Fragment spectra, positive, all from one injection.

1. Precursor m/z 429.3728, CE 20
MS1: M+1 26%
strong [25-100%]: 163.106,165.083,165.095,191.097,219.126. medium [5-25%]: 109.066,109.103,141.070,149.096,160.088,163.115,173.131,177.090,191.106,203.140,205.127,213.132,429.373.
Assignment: Best ion formula, uncertain: C29H49O2+. This scan alone may not settle the call. Some main peaks are unassigned, so the spectrum may be mixed. Elutes at 3.9 min.

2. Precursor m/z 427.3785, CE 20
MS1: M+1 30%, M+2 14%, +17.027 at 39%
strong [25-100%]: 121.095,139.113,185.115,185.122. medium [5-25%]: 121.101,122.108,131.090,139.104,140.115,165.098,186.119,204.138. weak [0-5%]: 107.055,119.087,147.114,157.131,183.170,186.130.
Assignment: Best ion formula, uncertain: C26H51O4+. Another ion of the same compound would help confirm this. Some main peaks are unassigned, so the spectrum may be mixed. Elutes at 3.9 min.

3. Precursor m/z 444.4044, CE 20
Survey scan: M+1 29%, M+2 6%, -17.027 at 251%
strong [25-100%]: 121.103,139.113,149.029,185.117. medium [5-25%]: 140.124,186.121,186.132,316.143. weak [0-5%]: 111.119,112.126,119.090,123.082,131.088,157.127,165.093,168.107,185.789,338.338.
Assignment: C26H54NO4+; most likely C26H50O4 as [M+NH4]+. No structure assigned. Likely class: Fatty Acyls. This scan alone may not settle the call. Elutes at 3.9 min.
Fragment ions: 139.113 = C9H15O+ | 185.117 = C10H17O3+
Chance of each structure for C26H50O4 [M+NH4]+: 0.06 bis (2ethylhexyl) sebacate, CCCCC(CC)COC(=O)CCCCCCCCC(=O)OCC(CC)CCCC | 0.05 Dioctyl sebacate, CCCCCCCCOC(=O)CCCCCCCCC(=O)OCCCCCCCC | 0.89 other

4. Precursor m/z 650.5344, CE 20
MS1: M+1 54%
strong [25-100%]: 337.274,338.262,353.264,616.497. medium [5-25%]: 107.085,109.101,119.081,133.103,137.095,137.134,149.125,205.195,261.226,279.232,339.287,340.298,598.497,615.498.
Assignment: Best ion formula, uncertain: C39H72NO6+. Likely class: Glycerolipids. Elutes at 4.1 min.
Fragment ions: 107.085 = C8H11+ | 109.101 = C8H13+ | 205.195 = C15H25+ | 279.232 = C18H31O2+ | 337.274 = C21H37O3+ | 339.287 = C21H39O3+ | 340.298 = C24H38N+ | 615.498 = C39H67O5+ | 616.497 = C38H66NO5+

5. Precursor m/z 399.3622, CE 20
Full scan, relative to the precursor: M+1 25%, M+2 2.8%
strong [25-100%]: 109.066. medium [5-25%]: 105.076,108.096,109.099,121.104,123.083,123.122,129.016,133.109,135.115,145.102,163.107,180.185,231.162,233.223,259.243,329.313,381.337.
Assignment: Best ion formula, uncertain: C28H47O+. Likely class: Steroids and steroid derivatives. This scan alone may not settle the call. Elutes at 4.2 min.
Fragment ions: 109.066 = C7H9O+ | 145.102 = C11H13+ | 259.243 = C19H31+
Chance of each structure for C28H46O [M+H]+: 0.19 Dihydrotachysterol, CC1CCC(O)CC1=CC=C1CCCC2(C)C1CCC2C(C)C=CC(C)C(C)C | 0.08 CCC(C)CCCC(C)C1CCC2C3CCC4=CC(=O)CCC4(C)C3CCC12C | 0.04 4alpha-methyl-5alpha-cholest-8-en-3-one, CC(C)CCCC(C)C1CCC2C3=C(CCC21C)C1(C)CCC(=O)C(C)C1CC3 | 0.03 CC(C)CCCC(C)C1CCC2C3C(C)CC4=CC(=O)CCC4(C)C3CCC12C | 0.66 other

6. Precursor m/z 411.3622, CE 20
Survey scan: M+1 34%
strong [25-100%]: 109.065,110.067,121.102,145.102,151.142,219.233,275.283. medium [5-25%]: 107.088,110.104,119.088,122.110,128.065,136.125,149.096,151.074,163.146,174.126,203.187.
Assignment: Best ion formula, uncertain: C29H47O+. The call may need more than this one scan. Some main peaks are unassigned, so the spectrum may be mixed. Elutes at 4.3 min.

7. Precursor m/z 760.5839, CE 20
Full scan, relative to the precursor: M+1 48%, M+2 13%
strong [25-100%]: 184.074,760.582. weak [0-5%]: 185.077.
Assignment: C42H83NO8P+; most likely C42H82NO8P as [M+H]+. No structure assigned. Likely class: Glycerophospholipids. Elutes at 4.5 min.
Fragment ions: 184.074 = C5H15NO4P+ | 760.582 = C42H83NO8P+ precursor

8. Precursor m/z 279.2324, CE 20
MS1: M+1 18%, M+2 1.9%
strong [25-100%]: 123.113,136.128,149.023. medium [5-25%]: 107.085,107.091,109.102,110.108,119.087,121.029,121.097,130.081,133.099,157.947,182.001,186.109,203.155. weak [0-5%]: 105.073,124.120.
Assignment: Best ion formula, uncertain: C18H31O2+. The call may need more than this one scan. Some main peaks are unassigned, so the spectrum may be mixed. Elutes at 4.6 min.

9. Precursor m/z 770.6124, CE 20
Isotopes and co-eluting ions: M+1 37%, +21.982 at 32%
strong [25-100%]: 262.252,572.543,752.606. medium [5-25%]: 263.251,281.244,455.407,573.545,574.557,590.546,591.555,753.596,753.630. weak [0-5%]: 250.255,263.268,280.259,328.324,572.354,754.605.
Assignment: A weak lead: HexCer 38:2;O3, C44H83NO9, [M+H]+. Elutes at 4.7 min.
Fragment ions: 262.252 = C18H32N+ | 455.407 = C28H55O4+ | 572.543 = C38H70NO2+ | 574.557 = C38H72NO2+ | 590.546 = C38H72NO3+ | 752.606 = C44H82NO8+

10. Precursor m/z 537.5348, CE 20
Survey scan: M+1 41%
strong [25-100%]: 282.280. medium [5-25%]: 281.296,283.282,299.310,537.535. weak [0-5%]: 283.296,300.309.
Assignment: [M+H]+ of C34H68N2O2; a weak lead is N-[2-(hexadecanoylamino)ethyl]hexadecanamide, CCCCCCCCCCCCCCCC(=O)NCCNC(=O)CCCCCCCCCCCCCCC or something close to it. Likely class: Fatty Acyls. Elutes at 4.8 min.
Fragment ions: 281.296 = C18H37N2+ | 282.280 = C18H36NO+ | 537.535 = C34H69N2O2+ precursor
Chance of each structure for C34H68N2O2 [M+H]+: 0.68 N-[2-(hexadecanoylamino)ethyl]hexadecanamide, CCCCCCCCCCCCCCCC(=O)NCCNC(=O)CCCCCCCCCCCCCCC | 0.32 other

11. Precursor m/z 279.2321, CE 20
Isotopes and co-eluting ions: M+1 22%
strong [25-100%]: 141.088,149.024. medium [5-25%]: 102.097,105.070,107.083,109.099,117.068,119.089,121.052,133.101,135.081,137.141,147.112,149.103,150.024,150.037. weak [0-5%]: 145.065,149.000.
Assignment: Best ion formula, uncertain: C18H31O2+. The call may need more than this one scan. Some main peaks are unassigned, so the spectrum may be mixed. Elutes at 5.0 min.

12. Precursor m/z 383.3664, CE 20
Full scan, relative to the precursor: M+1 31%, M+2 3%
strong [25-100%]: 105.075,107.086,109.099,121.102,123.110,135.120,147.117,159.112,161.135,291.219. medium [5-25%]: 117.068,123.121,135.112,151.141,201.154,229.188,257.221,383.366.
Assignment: Best ion formula, uncertain: C28H47+. Some main peaks are unassigned, so the spectrum may be mixed. Elutes at 5.1 min.

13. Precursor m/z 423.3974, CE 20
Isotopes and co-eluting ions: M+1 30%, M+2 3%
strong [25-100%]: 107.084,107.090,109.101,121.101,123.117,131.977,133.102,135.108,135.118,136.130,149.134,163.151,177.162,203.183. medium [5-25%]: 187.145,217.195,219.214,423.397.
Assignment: Best ion formula, uncertain: C31H51+. This scan alone may not settle the call. Some main peaks are unassigned, so the spectrum may be mixed. Elutes at 5.1 min.

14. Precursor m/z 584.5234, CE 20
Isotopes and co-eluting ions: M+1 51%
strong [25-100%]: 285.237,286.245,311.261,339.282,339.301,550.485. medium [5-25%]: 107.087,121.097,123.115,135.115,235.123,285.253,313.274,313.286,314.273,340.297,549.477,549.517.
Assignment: Best ion formula, uncertain: C35H70NO5+. Some main peaks are unassigned, so the spectrum may be mixed. Elutes at 5.1 min.

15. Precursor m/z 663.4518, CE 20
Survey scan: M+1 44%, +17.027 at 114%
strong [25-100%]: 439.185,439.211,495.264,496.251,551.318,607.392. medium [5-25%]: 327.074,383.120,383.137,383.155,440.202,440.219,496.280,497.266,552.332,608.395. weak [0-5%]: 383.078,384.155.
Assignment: Ion formula C42H64O4P+; adduct and structure open. This scan alone may not settle the call. Some main peaks are unassigned, so the spectrum may be mixed. Elutes at 5.2 min.

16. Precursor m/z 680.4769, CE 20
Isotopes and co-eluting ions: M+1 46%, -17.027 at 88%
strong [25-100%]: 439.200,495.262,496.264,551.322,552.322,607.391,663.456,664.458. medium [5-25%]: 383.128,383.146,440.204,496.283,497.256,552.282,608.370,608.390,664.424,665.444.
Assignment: Best ion formula, uncertain: C42H67NO4P+. Likely class: Organic phosphoric acids and derivatives. Elutes at 5.2 min.
Fragment ions: 439.200 = C26H32O4P+ | 495.262 = C30H40O4P+ | 552.322 = C33H47NO4P+ | 607.391 = C38H56O4P+ | 608.390 = C37H55NO4P+ | 663.456 = C42H64O4P+

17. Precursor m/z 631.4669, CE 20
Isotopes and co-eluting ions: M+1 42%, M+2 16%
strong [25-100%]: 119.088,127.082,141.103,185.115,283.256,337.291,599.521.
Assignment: Ion formula C37H68KO5+; adduct and structure open. Another ion of the same compound would help confirm this. Elutes at 5.3 min.

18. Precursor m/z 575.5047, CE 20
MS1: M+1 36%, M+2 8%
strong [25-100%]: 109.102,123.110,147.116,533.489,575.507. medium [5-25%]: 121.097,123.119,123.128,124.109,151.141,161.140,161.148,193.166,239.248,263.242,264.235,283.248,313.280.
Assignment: Best ion formula, uncertain: C37H67O4+. This scan alone may not settle the call. Elutes at 5.3 min.

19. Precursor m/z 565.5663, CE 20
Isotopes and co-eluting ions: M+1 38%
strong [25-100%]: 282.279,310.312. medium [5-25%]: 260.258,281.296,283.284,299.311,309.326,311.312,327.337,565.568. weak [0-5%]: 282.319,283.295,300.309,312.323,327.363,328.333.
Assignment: Likely N-[2-(hexadecanoylamino)ethyl]octadecanamide, CCCCCCCCCCCCCCCCCC(=O)NCCNC(=O)CCCCCCCCCCCCCCC or a close isomer (C36H72N2O2, [M+H]+). Likely class: Fatty Acyls. Elutes at 5.3 min.
Fragment ions: 260.258 = C15H34NO2+ | 281.296 = C18H37N2+ | 282.279 = C18H36NO+ | 309.326 = C20H41N2+ | 310.312 = C20H40NO+ | 327.337 = C20H43N2O+ | 565.568 = C36H73N2O2+ precursor
Chance of each structure for C36H72N2O2 [M+H]+: 0.73 N-[2-(hexadecanoylamino)ethyl]octadecanamide, CCCCCCCCCCCCCCCCCC(=O)NCCNC(=O)CCCCCCCCCCCCCCC | 0.27 other

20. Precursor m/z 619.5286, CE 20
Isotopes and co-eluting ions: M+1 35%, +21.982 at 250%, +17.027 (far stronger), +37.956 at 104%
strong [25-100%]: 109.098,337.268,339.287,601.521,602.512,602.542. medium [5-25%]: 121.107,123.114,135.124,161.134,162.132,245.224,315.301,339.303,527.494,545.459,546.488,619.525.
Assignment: Ion formula C39H71O5+; adduct and structure open. Some main peaks are unassigned, so the spectrum may be mixed. Elutes at 5.4 min.

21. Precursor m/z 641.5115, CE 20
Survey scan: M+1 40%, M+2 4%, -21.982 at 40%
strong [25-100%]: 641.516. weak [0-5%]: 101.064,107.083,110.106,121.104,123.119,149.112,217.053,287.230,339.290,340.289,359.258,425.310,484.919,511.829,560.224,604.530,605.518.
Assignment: Best ion formula, uncertain: C39H70NaO5+. This scan alone may not settle the call. Elutes at 5.4 min.

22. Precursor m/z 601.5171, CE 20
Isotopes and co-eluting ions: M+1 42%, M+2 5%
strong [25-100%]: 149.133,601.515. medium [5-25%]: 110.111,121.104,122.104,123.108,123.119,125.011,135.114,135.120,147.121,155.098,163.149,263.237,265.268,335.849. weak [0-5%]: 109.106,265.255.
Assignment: Best ion formula, uncertain: C39H69O4+. Elutes at 5.4 min.

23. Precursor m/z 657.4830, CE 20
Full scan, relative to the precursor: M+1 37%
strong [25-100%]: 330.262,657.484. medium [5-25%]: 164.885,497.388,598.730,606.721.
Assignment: Ion formula C39H70KO5+; adduct and structure open. Another ion of the same compound would help confirm this. Some main peaks are unassigned, so the spectrum may be mixed. Elutes at 5.4 min.

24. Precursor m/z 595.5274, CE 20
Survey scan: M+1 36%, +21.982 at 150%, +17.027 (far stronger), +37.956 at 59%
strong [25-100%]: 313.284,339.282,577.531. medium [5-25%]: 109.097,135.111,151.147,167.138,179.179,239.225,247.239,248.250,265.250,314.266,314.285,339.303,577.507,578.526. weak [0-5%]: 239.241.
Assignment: Ion formula C37H71O5+; adduct and structure open. Another ion of the same compound would help confirm this. Some main peaks are unassigned, so the spectrum may be mixed. Elutes at 5.6 min.

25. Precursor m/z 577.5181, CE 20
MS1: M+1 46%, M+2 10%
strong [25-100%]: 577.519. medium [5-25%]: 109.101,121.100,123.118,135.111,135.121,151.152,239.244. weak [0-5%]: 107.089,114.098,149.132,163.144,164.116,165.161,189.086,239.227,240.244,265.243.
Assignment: Best ion formula, uncertain: C37H69O4+. Elutes at 5.7 min.

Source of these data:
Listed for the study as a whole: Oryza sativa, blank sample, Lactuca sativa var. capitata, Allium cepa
Mass spectrometer: Waters Xevo G2 Q-Tof
This injection: organism: Oryza sativa; tissue: caryopsis; cultivar: Koshihikari
Title: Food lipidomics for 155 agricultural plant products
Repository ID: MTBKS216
